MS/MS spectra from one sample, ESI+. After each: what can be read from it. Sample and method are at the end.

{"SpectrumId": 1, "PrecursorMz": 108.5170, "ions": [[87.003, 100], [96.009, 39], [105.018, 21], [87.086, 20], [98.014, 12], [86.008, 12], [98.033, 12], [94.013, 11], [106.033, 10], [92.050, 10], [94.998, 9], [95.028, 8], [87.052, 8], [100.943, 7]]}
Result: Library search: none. No formula scored well. Observed at 4.5 min.

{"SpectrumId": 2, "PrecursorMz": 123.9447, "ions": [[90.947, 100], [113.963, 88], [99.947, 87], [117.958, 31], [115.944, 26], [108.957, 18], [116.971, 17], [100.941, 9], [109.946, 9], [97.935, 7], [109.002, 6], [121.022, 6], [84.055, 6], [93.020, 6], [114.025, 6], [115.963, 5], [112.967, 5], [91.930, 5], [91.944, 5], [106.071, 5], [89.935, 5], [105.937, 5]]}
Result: Likely inorganic or metal-containing ion. Confidence 0.80. Observed at 10.3 min.

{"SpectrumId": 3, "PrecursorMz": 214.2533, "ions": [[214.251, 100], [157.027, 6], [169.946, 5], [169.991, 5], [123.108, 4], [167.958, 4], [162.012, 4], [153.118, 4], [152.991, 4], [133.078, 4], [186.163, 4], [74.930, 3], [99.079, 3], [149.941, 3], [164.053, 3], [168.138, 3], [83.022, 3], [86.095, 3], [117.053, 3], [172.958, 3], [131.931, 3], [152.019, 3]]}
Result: Best ion formula, uncertain: C14H32N+. Observed at 3.7 min.

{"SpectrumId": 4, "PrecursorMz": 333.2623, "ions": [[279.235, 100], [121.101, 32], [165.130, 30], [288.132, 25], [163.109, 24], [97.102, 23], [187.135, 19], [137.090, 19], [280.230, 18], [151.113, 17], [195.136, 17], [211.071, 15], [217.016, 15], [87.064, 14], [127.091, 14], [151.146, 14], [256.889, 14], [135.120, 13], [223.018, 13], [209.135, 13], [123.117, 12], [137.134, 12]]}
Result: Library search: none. No formula scored well. Observed at 3.6 min.

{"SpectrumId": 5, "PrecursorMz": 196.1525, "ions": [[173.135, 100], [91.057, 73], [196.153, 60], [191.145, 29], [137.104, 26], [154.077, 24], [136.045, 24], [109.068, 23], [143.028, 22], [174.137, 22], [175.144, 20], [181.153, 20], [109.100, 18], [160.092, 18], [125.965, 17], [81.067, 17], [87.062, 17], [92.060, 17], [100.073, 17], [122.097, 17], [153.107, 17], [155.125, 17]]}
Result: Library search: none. No formula scored well. Observed at 4.4 min.

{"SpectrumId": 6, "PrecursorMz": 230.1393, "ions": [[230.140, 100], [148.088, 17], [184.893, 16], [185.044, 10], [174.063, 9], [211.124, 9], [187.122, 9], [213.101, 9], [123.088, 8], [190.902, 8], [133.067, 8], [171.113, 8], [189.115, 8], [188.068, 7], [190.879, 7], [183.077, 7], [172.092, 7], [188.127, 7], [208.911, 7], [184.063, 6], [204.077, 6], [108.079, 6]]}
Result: Best ion formula, uncertain: C12H16N5+. This ion alone may not settle the call. Observed at 9.7 min.

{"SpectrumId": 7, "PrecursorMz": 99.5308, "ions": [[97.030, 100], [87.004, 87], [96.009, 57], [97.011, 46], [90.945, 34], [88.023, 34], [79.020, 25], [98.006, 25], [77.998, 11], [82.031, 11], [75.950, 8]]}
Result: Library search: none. No formula scored well. Observed at 4.5 min.

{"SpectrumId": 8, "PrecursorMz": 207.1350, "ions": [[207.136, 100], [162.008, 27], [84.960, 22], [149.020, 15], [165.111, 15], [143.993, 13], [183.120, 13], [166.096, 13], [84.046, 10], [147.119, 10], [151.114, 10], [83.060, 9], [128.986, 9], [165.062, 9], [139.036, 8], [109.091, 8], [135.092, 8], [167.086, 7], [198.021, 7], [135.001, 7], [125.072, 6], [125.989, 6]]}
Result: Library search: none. No formula scored well. Observed at 3.1 min.

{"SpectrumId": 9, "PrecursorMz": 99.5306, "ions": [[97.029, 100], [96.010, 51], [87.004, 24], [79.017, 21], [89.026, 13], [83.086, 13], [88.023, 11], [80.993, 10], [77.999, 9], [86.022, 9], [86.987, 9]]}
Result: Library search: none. No formula scored well. Observed at 1.2 min.

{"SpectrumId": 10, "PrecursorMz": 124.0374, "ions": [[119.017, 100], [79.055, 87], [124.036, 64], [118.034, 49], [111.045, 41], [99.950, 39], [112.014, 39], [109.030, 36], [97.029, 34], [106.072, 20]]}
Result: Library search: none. No formula scored well. Observed at 1.5 min.

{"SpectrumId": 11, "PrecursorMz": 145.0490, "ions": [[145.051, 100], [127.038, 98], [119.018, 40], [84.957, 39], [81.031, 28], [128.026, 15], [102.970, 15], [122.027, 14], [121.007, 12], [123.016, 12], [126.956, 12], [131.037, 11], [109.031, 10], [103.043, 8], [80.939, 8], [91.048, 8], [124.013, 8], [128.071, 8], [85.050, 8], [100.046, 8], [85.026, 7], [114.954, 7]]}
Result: Best ion formula, uncertain: C6H9O4+. This ion alone may not settle the call. Observed at 0.6 min.

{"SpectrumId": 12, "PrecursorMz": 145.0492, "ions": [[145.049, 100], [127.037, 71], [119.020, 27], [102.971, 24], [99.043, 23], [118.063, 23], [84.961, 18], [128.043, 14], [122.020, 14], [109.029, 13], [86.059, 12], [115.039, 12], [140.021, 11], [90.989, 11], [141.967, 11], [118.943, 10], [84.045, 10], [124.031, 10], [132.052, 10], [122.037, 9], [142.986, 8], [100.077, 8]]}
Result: Composition C6H9O4+; not identified further. Observed at 1.2 min.

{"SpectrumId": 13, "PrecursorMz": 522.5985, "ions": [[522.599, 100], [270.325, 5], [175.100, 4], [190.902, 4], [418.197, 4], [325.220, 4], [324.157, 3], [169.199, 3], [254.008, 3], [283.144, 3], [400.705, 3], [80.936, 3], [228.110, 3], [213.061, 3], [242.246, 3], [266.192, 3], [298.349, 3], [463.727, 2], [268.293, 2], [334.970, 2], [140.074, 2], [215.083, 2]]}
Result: Best ion formula, uncertain: C36H76N+. Observed at 8.4 min.

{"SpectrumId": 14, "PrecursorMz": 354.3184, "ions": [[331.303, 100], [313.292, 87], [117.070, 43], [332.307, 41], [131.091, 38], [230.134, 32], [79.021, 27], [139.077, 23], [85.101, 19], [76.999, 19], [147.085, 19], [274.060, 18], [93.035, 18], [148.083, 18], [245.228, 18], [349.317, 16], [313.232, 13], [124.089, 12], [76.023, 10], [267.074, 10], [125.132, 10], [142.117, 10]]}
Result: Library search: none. No formula scored well. Observed at 7.6 min.

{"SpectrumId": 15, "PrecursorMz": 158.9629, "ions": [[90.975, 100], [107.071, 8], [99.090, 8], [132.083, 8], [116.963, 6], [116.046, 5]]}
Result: Likely inorganic or metal-containing ion. A better scan would help confirm this. Confidence 0.72. Observed at 9.7 min.

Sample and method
MS platform: maXis 4G
Run type: blank
Data set: AMG Bloom Attack
Tags: bacteria, cultures, bloom
Accession: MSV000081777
